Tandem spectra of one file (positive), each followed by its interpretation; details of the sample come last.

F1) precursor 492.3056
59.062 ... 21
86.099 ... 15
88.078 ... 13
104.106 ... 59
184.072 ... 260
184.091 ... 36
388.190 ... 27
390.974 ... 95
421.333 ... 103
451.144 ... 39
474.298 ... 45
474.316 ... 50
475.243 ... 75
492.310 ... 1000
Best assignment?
Mass differences fit H2O to 474.298. Ion formula probably C24H47NO7P+. A better scan would help confirm this. tR 1.0 min.

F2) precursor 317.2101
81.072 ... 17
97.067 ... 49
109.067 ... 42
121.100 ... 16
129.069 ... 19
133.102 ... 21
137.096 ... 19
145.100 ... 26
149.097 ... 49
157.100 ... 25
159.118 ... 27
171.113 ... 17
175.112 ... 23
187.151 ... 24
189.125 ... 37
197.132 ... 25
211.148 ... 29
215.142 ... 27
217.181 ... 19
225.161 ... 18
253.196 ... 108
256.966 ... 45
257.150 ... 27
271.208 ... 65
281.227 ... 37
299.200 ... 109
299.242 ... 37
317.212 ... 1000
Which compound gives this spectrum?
Mass differences fit H2O to 299.200. Fragment formulas: 299.200 C20H27O2+, 253.196 C19H25+, 211.148 C16H19+, 149.097 C10H13O+. Ion formula C20H29O3+; adduct and structure open. tR 0.8 min.

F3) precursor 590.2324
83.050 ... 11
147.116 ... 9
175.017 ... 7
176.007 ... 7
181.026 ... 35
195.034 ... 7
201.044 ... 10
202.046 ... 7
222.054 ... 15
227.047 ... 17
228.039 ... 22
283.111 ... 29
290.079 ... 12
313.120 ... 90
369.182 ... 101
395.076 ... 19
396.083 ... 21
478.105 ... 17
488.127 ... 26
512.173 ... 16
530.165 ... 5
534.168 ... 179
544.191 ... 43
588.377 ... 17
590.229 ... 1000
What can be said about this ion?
Mass differences fit C2H6O to 544.191. Fragments with one fitting formula: 83.050 C5H7O+. No confident formula. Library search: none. tR 0.8 min.

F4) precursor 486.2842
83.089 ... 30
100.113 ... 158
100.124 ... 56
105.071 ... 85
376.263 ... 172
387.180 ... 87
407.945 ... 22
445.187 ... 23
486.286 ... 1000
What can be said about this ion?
Fragments with one fitting formula: 105.071 C8H9+, 100.113 C6H14N+. Tentative formulas, best first: C28H40NO6+ (score 0.33, explains 77%); C21H45NO9P+ (score 0.10, explains 77%). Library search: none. tR 0.6 min.

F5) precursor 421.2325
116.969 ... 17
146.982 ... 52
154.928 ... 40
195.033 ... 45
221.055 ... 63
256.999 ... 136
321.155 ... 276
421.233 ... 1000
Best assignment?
Ion formula probably C18H39NaO7P+. tR 1.2 min.

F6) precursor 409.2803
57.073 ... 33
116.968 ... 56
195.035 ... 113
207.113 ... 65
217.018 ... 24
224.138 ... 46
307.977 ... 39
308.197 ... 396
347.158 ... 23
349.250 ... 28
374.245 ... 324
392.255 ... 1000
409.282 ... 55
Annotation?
Mass differences fit NH3 to 392.255, H2O + NH3 to 374.245. Peaks explained: 392.255 C21H34N3O4+, 374.245 C21H32N3O3+, 308.197 C16H26N3O3+, 207.113 C11H15N2O2+. Ion formula probably C21H37N4O4+. tR 0.9 min.
Ranked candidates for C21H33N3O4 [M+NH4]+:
  CC(C)(C)C(=O)Nc1cc(NC(=O)C(C)(C)C)c(O)c(NC(=O)C(C)(C)C)c1 (in silico): 17%
  other: 83%

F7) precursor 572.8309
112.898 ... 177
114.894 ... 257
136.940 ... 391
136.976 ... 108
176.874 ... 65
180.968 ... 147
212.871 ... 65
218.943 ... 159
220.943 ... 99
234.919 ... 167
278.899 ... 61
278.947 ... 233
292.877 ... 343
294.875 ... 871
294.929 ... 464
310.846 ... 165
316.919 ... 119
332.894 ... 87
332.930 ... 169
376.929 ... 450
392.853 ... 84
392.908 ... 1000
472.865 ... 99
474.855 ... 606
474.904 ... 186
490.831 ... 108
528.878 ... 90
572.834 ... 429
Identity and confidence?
Reads as inorganic or metal-containing ion. tR 0.4 min.

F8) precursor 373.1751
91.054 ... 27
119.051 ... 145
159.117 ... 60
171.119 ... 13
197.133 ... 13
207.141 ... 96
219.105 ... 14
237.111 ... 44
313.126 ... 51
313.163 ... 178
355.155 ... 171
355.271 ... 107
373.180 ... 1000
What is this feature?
Fragments with one fitting formula: 159.117 C12H15+, 91.054 C7H7+. No confident formula. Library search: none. tR 0.6 min.

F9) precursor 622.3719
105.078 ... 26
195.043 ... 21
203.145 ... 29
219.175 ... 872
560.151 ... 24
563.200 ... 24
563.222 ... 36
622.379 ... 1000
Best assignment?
Tentative formulas, best first: C30H57NO10P+ (score 0.16, explains 78%). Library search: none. tR 0.6 min.

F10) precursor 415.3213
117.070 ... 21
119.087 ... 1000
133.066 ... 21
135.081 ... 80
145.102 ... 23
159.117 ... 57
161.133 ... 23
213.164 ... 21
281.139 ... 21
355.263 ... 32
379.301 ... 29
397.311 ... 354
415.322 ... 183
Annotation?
Mass differences fit H2O to 397.311. Ion formula C27H43O3+; adduct and structure open. tR 0.7 min.

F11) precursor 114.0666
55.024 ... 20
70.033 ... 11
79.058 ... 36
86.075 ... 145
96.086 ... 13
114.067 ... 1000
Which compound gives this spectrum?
Ion formula probably C4H8N3O+. tR 0.4 min.

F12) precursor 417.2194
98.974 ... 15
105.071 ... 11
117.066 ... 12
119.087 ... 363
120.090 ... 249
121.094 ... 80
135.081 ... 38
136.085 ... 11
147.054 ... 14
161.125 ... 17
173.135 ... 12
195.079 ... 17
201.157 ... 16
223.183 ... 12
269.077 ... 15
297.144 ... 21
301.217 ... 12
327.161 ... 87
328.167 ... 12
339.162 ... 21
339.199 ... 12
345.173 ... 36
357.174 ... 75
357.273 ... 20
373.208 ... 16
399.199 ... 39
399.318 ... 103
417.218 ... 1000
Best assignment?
Fragments with one fitting formula: 135.081 C9H11O+, 119.087 C9H11+. No confident formula. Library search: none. tR 0.7 min.

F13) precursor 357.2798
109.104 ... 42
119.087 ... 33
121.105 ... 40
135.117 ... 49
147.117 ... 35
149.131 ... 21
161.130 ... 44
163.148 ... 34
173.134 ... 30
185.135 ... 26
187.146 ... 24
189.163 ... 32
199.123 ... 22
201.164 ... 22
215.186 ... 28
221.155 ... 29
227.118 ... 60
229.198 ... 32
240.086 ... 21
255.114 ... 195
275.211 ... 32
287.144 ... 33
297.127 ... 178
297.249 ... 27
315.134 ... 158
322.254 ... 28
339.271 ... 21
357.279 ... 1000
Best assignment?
Mass differences fit H2O to 339.271. Ion formula probably C24H37O2+. tR 0.7 min.

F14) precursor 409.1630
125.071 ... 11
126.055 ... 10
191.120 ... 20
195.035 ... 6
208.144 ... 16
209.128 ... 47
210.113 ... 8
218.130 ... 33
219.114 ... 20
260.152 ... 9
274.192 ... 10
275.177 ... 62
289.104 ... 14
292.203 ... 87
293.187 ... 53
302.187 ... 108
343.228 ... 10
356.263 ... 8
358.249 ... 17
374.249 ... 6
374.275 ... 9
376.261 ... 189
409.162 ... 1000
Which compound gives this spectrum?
Ion formula probably C22H26NaO6+. This ion alone may not settle the call. tR 0.7 min.

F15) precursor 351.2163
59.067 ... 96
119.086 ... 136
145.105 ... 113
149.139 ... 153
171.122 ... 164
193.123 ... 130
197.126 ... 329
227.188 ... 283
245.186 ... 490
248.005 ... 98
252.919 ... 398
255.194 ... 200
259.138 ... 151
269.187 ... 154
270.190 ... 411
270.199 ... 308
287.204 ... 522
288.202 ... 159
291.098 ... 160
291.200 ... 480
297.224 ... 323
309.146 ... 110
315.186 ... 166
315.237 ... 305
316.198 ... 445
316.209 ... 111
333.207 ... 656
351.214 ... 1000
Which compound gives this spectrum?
Mass differences fit H2O to 333.207. Ion formula C20H31O5+; adduct and structure open. tR 0.5 min.

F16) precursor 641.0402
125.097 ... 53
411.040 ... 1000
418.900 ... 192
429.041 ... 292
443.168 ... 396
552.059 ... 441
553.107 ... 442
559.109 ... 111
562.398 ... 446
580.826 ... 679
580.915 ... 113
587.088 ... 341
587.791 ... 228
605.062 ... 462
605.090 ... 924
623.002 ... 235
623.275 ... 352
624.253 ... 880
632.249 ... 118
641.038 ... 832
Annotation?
Mass differences fit HCl to 605.062. Fragments with one fitting formula: 125.097 C8H13O+. No confident formula. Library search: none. tR 0.4 min.

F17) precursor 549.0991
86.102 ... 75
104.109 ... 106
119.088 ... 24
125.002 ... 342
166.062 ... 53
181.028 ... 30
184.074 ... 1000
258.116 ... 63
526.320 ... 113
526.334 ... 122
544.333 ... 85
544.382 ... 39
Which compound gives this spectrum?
Tentative formulas, best first: C15H27N4O14P2+ (score 0.14, explains 55%). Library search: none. tR 1.4 min.

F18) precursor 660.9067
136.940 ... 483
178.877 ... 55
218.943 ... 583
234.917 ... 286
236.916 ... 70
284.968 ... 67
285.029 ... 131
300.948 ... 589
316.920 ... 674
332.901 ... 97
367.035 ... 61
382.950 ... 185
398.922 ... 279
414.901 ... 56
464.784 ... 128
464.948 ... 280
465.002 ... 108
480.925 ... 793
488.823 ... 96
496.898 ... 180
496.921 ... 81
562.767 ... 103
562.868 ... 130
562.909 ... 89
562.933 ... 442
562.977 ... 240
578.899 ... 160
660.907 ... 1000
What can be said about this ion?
Reads as inorganic or metal-containing ion. tR 0.5 min.

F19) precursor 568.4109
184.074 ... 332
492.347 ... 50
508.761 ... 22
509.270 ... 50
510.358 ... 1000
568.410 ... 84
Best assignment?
Tentative formulas, best first: C34H54N3O4+ (score 0.08, explains 84%). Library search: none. tR 1.9 min.

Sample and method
Study organism: Homo sapiens/Rattus norvegicus
Method: QTOF positive mode
Data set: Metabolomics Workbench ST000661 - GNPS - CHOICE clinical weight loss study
